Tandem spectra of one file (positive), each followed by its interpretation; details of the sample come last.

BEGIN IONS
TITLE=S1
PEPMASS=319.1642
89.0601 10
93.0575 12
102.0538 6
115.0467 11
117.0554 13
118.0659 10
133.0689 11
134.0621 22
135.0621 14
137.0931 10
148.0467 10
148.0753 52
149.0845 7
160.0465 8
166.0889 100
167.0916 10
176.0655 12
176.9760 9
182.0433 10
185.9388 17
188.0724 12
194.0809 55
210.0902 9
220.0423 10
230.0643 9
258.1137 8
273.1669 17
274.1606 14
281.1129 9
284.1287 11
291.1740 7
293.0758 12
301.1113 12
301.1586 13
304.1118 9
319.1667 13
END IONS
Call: Ion formula probably C17H23N2O4+. This scan alone may not settle the call. Some main peaks are unassigned, so the spectrum may be mixed. Retention time: 148 s.

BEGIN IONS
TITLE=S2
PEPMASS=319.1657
99.9885 7
106.0646 8 C7H8N+
109.0645 7 C7H9O+
124.0804 8
134.0615 18
135.0686 14 C8H9NO+•
136.0762 7 C8H10NO+
138.0888 7
145.0564 8
147.0678 7
148.0767 67
149.0800 33
150.0940 7
154.0759 6
165.8568 9
166.0863 100 C9H12NO2+
167.0910 10
176.0787 6
178.0644 7
181.1185 6 C6H17N2O4+
194.0797 32
205.1025 12
205.1239 9
207.0518 11 C10H9NO4+•
213.1438 8
215.1167 9 C13H15N2O+
243.1120 9 C14H15N2O2+ (C3H8O2 lost)
259.0305 7
259.1465 7
273.1564 26
281.2465 9
291.1670 13
299.1376 6
301.1547 39 C17H21N2O3+ (H2O lost)
302.1007 6
319.1677 23 C17H23N2O4+ (precursor)
END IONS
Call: C17H23N2O4+; most likely C17H22N2O4 as [M+H]+. No structure assigned. This scan alone may not settle the call. (p = 0.81). Retention time: 149 s.
Structure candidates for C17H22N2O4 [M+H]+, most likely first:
  25% CCc1c(Cc2[nH]c(C(=O)O)c(C)c2CC)[nH]c(C(=O)O)c1C
  75% not listed

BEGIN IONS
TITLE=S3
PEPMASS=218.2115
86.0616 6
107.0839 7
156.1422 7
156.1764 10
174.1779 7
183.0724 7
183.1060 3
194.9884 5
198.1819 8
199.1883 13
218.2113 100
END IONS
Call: Ion formula probably C12H28NO2+. This scan alone may not settle the call. Retention time: 150 s.

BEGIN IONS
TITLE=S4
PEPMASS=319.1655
79.0513 7
84.0803 8 C5H10N+
85.0694 9
91.0556 10
97.0985 7
107.0536 7
107.0711 8 C4H11O3+
120.0789 8
124.0711 7
126.9689 8
144.9836 7
148.0752 100 C9H10NO+
149.0580 11
166.0543 7
166.0846 55
168.1033 10
171.0790 7
178.0905 7
188.0727 10
189.0876 6 C7H13N2O4+
191.8971 8
194.0791 43
209.0955 9 C15H13O+
217.0816 9
222.8748 9
238.1306 7
259.1401 8
268.0474 7
273.1191 9
273.1595 25 C16H21N2O2+ (CH2O2 lost)
291.1366 7
292.1656 16
301.1543 16 C17H21N2O3+ (H2O lost)
302.1500 7
317.1133 8
319.1616 13 C17H23N2O4+ (precursor)
END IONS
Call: C17H23N2O4+; most likely C17H22N2O4 as [M+H]+. No structure assigned. This scan alone may not settle the call. (p = 0.81). Retention time: 150 s.
Structure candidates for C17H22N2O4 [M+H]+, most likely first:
  25% CCc1c(Cc2[nH]c(C(=O)O)c(C)c2CC)[nH]c(C(=O)O)c1C
  75% not listed

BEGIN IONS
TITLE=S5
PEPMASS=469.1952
80.0559 3
89.0600 15
131.0694 3
133.0877 13
137.1302 4
155.0997 5
166.0921 5
175.0979 4 C9H11N4+
177.1111 3
178.0773 4
190.0651 3
191.1178 5 C11H15N2O+
206.0808 3
207.0937 9
229.0752 11 C16H9N2+
247.0880 4
299.0757 3
350.1751 10
368.1853 18
369.1927 10
379.1892 26
382.1902 15 C23H25N3NaO+ (CHN3O2 lost)
383.1966 5
390.1146 9
397.1995 33
398.1596 5
398.2028 6
404.7276 3
407.1977 48 C23H24N6Na+ (CH2O3 lost)
408.2031 5
425.2046 100 C23H26N6NaO+ (CO2 lost)
426.2064 22
427.2152 4
451.1818 25
452.1942 5
467.1536 20
END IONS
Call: Tentatively Olmesartan, CCCc1nc(C(C)(C)O)c(C(=O)O)n1Cc1ccc(-c2ccccc2-c2nn[nH]n2)cc1 (C24H26N6O3, [M+Na]+). Class: Benzene and substituted derivatives. (p = 0.57). Retention time: 151 s.
Structure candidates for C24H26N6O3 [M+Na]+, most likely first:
  57% Olmesartan, CCCc1nc(C(C)(C)O)c(C(=O)O)n1Cc1ccc(-c2ccccc2-c2nn[nH]n2)cc1
  43% not listed

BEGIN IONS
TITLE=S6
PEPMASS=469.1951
89.0605 15
91.0554 6
121.0274 5 C7H5O2+
151.0633 5
153.0824 5
166.0879 4
181.0791 5
188.1041 4 C10H15NNaO+
194.0939 4 C12H13NNa+
207.0892 14 C12H12N2Na+
210.1201 4 C8H17N3NaO2+
303.1696 4
314.8384 9
350.1697 9
358.2094 4
364.1779 5
368.1861 24
369.1905 9
370.1254 4
377.6906 5
379.1133 4
379.1883 17
380.1892 10
382.1884 21
390.1084 32
397.2003 32
398.1738 7
407.1950 37 C23H24N6Na+ (CH2O3 lost)
408.1999 10
425.2068 100 C23H26N6NaO+ (CO2 lost)
426.2047 27
451.1816 26
452.1958 11
467.1495 14
467.2578 7
469.1993 6 C24H26N6NaO3+ (precursor)
END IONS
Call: Tentatively Olmesartan, CCCc1nc(C(C)(C)O)c(C(=O)O)n1Cc1ccc(-c2ccccc2-c2nn[nH]n2)cc1 (C24H26N6O3, [M+Na]+). Class: Benzene and substituted derivatives. (p = 0.56). Retention time: 152 s.
Structure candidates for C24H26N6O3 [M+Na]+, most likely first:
  56% Olmesartan, CCCc1nc(C(C)(C)O)c(C(=O)O)n1Cc1ccc(-c2ccccc2-c2nn[nH]n2)cc1
  44% not listed

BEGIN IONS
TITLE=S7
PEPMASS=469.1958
80.0523 9
89.0595 13
94.0744 5
115.0529 9
120.0438 5 C7H6NO+
124.0867 5 C6H10N3+
146.0621 5
155.1058 6 C9H15O2+
177.1120 9
188.0993 7
201.1538 5
207.0929 19
211.0945 5
229.0731 6
310.0324 6
337.8130 6
350.1903 17
368.1835 12 C21H23N5Na+
369.2133 8
379.1882 27
380.1908 8
381.1971 8
382.1842 10
383.2199 5
390.1078 32
397.2035 14
407.1912 28
409.1843 5
425.2058 100 C23H26N6NaO+ (CO2 lost)
426.2216 8
427.2047 8
451.1813 21
459.1275 6
467.1425 15
467.2540 6
469.1941 7 C24H26N6NaO3+ (precursor)
END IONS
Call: Tentatively Olmesartan, CCCc1nc(C(C)(C)O)c(C(=O)O)n1Cc1ccc(-c2ccccc2-c2nn[nH]n2)cc1 (C24H26N6O3, [M+Na]+). Class: Benzene and substituted derivatives. (p = 0.58). Retention time: 153 s.
Structure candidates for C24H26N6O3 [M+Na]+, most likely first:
  58% Olmesartan, CCCc1nc(C(C)(C)O)c(C(=O)O)n1Cc1ccc(-c2ccccc2-c2nn[nH]n2)cc1
  42% not listed

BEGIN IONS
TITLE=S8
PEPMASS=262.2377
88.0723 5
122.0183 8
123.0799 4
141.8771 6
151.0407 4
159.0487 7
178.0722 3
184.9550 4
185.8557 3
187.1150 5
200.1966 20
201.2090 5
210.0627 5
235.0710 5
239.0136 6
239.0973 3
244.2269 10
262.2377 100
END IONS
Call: Ion formula probably C14H32NO3+. This scan alone may not settle the call. Retention time: 153 s.

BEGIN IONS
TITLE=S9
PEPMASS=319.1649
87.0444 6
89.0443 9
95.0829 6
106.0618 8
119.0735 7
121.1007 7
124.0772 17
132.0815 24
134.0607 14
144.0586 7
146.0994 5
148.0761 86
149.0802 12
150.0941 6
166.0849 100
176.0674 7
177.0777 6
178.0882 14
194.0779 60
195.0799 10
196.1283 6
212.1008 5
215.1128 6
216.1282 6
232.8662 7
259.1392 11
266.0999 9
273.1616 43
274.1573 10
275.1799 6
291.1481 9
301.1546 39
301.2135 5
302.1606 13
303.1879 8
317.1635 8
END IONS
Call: The ion is C17H23N2O4+. This scan alone may not settle the call. Retention time: 154 s.

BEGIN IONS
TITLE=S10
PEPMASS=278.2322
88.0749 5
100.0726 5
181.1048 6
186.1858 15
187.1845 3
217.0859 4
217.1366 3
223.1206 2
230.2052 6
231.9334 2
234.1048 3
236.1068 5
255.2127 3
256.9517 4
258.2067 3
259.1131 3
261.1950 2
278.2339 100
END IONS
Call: The ion is C14H32NO4+. This scan alone may not settle the call. Retention time: 159 s.

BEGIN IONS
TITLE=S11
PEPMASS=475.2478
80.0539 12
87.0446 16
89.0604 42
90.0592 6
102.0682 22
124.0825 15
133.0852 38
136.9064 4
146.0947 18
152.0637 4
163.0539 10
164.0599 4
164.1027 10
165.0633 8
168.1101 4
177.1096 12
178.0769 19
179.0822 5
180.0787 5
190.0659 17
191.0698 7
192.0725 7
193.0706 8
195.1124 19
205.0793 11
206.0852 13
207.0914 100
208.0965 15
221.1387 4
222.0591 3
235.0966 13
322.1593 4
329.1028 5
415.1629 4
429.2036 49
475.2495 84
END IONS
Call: Precursor loses C2H6O to 429.2036. Low-mass fragments fit 89.0604 C4H9O2+, 87.0446 C4H7O2+. Possible markers: 89.0604 (polyethylene glycol unit). No formula scored well. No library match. Retention time: 159 s.

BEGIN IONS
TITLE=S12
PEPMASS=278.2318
83.0736 3
87.0759 3
88.0759 4 C4H10NO+
128.0632 2
132.1008 2 C6H14NO2+
136.0747 3
139.1107 4 C9H15O+
148.0968 3 C6H14NO3+
149.0510 2
162.1098 5
166.1083 3 C6H16NO4+
186.1849 30 C11H24NO+ (C3H8O3 lost)
186.9369 4
187.1312 4
187.1686 2 C11H23O2+ (C3H9NO2 lost)
206.1006 3
213.9267 2
230.2110 4 C13H28NO2+ (CH4O2 lost)
248.8603 2
259.2417 4
260.2173 2
278.2329 100 C14H32NO4+ (precursor)
END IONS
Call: Ion formula probably C14H32NO4+. This scan alone may not settle the call. (p = 0.83). Retention time: 160 s.
Structure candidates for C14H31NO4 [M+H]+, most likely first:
  16% 3-[2,3-dihydroxypropyl(octyl)amino]propane-1,2-diol, CCCCCCCCN(CC(O)CO)CC(O)CO
  10% CCCCCCCC[N+]([O-])(CCO)CCOCCO (in silico)
  74% not listed

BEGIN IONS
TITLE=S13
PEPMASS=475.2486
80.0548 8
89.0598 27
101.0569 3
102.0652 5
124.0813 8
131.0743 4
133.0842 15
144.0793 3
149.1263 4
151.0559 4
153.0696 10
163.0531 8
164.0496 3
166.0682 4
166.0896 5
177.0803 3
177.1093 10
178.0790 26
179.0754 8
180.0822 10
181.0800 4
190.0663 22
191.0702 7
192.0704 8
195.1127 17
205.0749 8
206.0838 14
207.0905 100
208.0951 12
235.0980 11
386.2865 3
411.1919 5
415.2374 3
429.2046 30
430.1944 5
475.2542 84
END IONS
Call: Precursor loses C2H6O to 429.2046. Low-mass fragments fit 102.0652 C3H8N3O+, 89.0598 C4H9O2+. Possible markers: 89.0598 (polyethylene glycol unit). No formula scored well. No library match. Retention time: 160 s.

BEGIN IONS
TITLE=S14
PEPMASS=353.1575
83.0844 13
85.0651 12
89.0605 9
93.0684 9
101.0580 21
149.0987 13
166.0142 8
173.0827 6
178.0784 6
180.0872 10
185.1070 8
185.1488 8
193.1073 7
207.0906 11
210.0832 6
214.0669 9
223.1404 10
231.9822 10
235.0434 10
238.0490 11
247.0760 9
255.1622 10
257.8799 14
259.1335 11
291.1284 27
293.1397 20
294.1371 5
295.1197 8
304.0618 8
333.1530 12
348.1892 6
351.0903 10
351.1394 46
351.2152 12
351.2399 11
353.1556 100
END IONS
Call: Ion formula probably C16H26NaO7+. This scan alone may not settle the call. Retention time: 161 s.

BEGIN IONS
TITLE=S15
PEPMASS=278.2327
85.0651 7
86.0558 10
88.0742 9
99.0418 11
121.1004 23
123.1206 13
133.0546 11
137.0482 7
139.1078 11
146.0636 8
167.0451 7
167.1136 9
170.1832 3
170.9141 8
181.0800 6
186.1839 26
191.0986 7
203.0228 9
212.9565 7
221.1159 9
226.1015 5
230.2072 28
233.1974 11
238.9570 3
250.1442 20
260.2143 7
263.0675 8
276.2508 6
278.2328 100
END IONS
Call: The ion is C14H32NO4+. This scan alone may not settle the call. Retention time: 162 s.

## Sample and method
Sample origin: Homo sapiens
Acquired on: maXis
Sample: method: RP C18 LC-MS/MS positive, maXis qTOF; material: feces (swab extract); extract: 90% ethanol
Study: AMG 500 antibiotics 09222016
